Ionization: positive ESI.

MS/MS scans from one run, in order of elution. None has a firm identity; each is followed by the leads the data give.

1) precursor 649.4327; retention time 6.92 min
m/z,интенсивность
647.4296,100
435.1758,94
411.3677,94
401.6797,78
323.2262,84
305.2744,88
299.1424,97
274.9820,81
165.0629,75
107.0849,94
Ion formula probably C37H61O9+. Another ion of the same compound would help confirm this.

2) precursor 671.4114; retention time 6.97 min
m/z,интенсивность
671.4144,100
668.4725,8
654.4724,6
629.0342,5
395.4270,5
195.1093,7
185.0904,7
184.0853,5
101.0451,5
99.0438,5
Ion formula probably C37H60NaO9+. A better scan would help confirm this.

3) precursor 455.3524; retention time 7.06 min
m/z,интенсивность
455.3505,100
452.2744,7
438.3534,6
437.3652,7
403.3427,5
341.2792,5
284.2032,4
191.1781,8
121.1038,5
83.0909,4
Ion formula probably C30H47O3+.
